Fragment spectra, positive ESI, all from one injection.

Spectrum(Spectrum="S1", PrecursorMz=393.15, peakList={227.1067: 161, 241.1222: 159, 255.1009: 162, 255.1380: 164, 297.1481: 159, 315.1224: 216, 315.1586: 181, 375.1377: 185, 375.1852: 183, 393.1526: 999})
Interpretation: Probably not a sample metabolite as such: calcium adduct ion, CaC15H31NO6S+. (p = 0.69). Elutes at 6.6 min.

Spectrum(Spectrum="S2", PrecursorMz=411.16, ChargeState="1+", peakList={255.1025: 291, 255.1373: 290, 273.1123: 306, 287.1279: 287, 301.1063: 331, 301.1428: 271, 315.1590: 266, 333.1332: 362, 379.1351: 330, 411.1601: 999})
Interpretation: Probably not a sample metabolite as such: calcium adduct ion, CaC15H33NO7S+. (p = 0.64). Elutes at 6.9 min.

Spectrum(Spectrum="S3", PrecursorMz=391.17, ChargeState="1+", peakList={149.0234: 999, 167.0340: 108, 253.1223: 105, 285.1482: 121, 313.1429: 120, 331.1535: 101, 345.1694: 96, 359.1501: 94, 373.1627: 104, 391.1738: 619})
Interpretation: Unknown. Elutes at 7.3 min.

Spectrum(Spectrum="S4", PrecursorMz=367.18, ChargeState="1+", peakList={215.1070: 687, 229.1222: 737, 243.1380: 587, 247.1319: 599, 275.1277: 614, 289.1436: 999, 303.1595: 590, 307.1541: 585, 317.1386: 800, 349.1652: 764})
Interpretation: Probably not a sample metabolite as such: calcium adduct ion, CaC18H31O5+. (p = 0.50). Elutes at 7.3 min.

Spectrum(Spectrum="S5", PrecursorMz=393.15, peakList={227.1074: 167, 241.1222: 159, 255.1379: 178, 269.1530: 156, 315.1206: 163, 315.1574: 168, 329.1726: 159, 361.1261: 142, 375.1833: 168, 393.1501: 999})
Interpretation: Probably not a sample metabolite as such: calcium adduct ion, CaC15H31NO6S+. (p = 0.69). Elutes at 6.8 min.

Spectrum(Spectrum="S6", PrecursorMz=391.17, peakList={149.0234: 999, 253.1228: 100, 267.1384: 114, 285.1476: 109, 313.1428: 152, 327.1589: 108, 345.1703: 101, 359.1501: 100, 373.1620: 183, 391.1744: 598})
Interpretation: Unassigned. Elutes at 7.1 min.

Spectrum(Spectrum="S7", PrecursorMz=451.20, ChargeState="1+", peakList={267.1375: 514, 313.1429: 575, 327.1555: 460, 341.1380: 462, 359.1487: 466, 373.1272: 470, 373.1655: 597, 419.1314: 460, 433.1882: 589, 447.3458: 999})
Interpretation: Probably not a sample metabolite as such: calcium adduct ion, CaC17H36N4O5Cl+. (p = 0.51). Elutes at 6.8 min.

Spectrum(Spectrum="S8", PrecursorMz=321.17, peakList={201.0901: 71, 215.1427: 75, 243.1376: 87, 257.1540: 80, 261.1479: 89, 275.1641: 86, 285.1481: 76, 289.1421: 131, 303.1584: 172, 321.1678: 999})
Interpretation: Not annotated. Elutes at 7.6 min.

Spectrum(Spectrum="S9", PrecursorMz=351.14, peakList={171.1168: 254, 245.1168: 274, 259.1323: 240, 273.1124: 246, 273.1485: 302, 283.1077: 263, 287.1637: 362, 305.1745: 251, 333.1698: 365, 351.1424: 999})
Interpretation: Probably not a sample metabolite as such: calcium adduct ion, CaC18H28O2Cl+. (p = 0.57). Elutes at 6.7 min.

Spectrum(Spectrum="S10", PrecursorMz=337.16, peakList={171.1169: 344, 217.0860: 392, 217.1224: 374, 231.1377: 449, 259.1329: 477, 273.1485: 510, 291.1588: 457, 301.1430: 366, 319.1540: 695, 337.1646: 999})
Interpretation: Probably not a sample metabolite as such: calcium adduct ion, CaC13H31NO4S+. (p = 0.57). Elutes at 6.5 min.

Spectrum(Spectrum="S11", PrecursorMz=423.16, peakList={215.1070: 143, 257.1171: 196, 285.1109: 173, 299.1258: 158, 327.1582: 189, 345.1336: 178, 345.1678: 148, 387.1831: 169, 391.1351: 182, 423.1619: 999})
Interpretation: Probably not a sample metabolite as such: calcium adduct ion, CaC16H33NO7S+. A better scan would help confirm this. (p = 0.80). Elutes at 6.5 min.

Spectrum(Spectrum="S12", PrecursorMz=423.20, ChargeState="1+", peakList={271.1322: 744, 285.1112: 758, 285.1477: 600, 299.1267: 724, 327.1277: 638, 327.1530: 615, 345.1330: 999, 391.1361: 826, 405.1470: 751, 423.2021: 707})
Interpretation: Probably not a sample metabolite as such: calcium adduct ion, CaC16H35N2O8+. (p = 0.58). Elutes at 6.5 min.

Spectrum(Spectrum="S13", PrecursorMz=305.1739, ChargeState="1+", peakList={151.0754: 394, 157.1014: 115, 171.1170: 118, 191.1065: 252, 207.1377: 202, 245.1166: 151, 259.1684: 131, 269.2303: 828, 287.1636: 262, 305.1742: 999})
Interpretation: Small ions: 171.1170 C13H15+. Elutes at 7.1 min.

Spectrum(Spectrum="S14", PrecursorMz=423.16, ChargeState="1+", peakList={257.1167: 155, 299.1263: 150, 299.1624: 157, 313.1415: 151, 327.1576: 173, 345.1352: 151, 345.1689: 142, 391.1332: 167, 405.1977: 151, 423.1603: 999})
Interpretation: Probably not a sample metabolite as such: calcium adduct ion, CaC16H33NO7S+. (p = 0.57). Elutes at 6.9 min.

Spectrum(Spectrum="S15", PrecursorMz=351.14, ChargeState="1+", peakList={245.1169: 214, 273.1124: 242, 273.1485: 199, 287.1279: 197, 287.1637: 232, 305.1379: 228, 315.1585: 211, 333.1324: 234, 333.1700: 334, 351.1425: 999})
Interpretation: Probably not a sample metabolite as such: calcium adduct ion, CaC18H28O2Cl+. (p = 0.57). Elutes at 6.5 min.

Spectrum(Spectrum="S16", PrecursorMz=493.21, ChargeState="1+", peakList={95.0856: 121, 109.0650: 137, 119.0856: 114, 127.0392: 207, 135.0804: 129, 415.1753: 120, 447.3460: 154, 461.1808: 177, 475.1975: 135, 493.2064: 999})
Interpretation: Small ions: 135.0804 C9H11O+, 127.0392 C6H7O3+, 119.0856 C9H11+, 109.0650 C7H9O+, 95.0856 C7H11+. Elutes at 7.4 min.

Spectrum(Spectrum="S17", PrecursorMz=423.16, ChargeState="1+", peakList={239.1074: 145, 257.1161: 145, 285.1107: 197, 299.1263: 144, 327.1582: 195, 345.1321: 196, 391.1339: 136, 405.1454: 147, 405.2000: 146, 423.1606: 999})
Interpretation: Probably not a sample metabolite as such: calcium adduct ion, CaC16H33NO7S+. A better scan would help confirm this. (p = 0.80). Elutes at 6.6 min.

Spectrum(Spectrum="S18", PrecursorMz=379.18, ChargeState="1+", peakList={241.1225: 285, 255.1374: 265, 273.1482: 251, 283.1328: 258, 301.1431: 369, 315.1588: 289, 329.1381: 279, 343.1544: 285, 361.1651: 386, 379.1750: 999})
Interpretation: Probably not a sample metabolite as such: calcium adduct ion, CaC16H34NO4Cl+. (p = 0.55). Elutes at 6.6 min.

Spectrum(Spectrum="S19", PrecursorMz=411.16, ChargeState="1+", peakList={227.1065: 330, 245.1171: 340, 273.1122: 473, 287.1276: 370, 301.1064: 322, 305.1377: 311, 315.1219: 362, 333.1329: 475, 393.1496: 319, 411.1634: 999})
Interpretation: Probably not a sample metabolite as such: calcium adduct ion, CaC15H33NO7S+. (p = 0.64). Elutes at 6.6 min.

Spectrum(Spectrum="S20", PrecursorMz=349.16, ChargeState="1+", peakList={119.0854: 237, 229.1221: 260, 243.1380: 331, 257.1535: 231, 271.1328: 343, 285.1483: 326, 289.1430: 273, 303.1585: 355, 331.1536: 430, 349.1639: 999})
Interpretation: Probably not a sample metabolite as such: calcium adduct ion, CaC14H31NO4S+. (p = 0.60). Elutes at 7.1 min.

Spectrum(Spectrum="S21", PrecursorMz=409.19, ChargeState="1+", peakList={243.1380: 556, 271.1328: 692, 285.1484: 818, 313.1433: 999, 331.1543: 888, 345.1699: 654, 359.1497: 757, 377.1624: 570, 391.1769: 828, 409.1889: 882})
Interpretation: Probably not a sample metabolite as such: calcium adduct ion, CaC17H36NO5Cl+. (p = 0.80). Elutes at 6.8 min.

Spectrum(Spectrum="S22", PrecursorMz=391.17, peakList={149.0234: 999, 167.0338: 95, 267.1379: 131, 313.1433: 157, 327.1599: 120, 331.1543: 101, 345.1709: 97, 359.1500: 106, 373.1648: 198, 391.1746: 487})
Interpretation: No confident match or formula. Elutes at 7.0 min.

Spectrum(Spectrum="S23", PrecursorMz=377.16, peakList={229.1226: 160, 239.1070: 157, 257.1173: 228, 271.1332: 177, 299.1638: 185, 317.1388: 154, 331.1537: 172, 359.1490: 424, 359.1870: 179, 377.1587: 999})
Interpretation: Unassigned. Elutes at 6.8 min.

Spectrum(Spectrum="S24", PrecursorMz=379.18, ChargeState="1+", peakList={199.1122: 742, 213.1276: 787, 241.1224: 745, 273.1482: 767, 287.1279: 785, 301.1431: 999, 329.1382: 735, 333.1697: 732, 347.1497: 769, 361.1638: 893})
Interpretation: Probably not a sample metabolite as such: calcium adduct ion, CaC16H34NO4Cl+. (p = 0.55). Elutes at 7.7 min.

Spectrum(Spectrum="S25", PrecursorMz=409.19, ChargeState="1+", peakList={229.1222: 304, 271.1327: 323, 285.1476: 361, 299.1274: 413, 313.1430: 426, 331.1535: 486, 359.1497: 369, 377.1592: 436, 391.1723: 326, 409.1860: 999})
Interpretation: Probably not a sample metabolite as such: calcium adduct ion, CaC17H36NO5Cl+. (p = 0.66). Elutes at 7.5 min.

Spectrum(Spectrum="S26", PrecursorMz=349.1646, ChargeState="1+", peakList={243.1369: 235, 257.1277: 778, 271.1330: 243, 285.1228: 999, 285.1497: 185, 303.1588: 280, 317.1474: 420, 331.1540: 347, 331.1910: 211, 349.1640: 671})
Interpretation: Unknown. Elutes at 7.0 min.

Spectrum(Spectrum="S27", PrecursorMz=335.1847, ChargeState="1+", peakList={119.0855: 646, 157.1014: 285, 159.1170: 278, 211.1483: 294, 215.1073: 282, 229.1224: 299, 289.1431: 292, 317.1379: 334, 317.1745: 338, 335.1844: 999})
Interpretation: Small ions: 159.1170 C12H15+, 119.0855 C9H11+. Elutes at 7.1 min.

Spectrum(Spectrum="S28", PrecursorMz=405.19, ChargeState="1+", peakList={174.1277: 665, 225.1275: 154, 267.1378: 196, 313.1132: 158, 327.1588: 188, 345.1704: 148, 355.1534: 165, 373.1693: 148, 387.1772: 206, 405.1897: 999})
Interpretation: Small ions: 174.1277 C12H16N+. Elutes at 7.9 min.

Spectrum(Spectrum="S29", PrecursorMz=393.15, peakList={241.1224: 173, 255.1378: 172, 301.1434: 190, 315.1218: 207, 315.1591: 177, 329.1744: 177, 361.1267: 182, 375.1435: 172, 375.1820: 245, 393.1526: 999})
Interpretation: Probably not a sample metabolite as such: calcium adduct ion, CaC15H31NO6S+. (p = 0.69). Elutes at 6.5 min.

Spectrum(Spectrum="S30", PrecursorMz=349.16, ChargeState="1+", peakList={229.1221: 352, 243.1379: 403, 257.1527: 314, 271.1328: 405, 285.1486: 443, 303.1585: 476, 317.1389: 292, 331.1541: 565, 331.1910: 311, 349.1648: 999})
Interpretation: Probably not a sample metabolite as such: calcium adduct ion, CaC14H31NO4S+. (p = 0.60). Elutes at 6.9 min.

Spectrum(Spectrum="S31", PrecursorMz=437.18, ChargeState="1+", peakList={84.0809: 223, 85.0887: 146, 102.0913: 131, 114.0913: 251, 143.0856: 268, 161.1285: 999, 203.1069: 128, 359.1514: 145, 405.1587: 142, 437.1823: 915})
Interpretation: Small ions: 161.1285 C7H17N2O2+, 143.0856 C11H11+, 114.0913 C6H12NO+, 102.0913 C5H12NO+, 84.0809 C5H10N+. Commonly read as 84.0809 (lysine or pipecolate immonium), though other structures fit. Elutes at 7.1 min.

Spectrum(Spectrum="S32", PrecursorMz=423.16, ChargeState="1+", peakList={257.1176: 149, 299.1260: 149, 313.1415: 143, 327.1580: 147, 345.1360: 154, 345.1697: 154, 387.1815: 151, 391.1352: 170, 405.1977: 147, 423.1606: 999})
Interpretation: Probably not a sample metabolite as such: calcium adduct ion, CaC16H33NO7S+. (p = 0.60). Elutes at 6.8 min.

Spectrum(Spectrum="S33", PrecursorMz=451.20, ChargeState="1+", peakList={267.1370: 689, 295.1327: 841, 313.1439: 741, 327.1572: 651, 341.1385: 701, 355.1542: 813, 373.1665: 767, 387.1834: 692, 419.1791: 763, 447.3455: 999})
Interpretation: Probably not a sample metabolite as such: calcium adduct ion, CaC17H36N4O5Cl+. (p = 0.51). Elutes at 6.7 min.

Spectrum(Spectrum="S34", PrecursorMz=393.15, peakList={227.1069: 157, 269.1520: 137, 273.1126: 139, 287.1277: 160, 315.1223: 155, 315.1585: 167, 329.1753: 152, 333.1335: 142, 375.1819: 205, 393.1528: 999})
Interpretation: Probably not a sample metabolite as such: calcium adduct ion, CaC15H31NO6S+. (p = 0.69). Elutes at 6.9 min.

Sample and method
Source given for the study: environmental samples
Acquired on: Q Exactive
Preparation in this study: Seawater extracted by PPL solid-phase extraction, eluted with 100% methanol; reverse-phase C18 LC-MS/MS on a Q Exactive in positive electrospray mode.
Material: seawater dissolved organic matter
Method: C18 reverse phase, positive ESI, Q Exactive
Latitude and longitude as deposited: 34.85 N, 121.42 W
Extract: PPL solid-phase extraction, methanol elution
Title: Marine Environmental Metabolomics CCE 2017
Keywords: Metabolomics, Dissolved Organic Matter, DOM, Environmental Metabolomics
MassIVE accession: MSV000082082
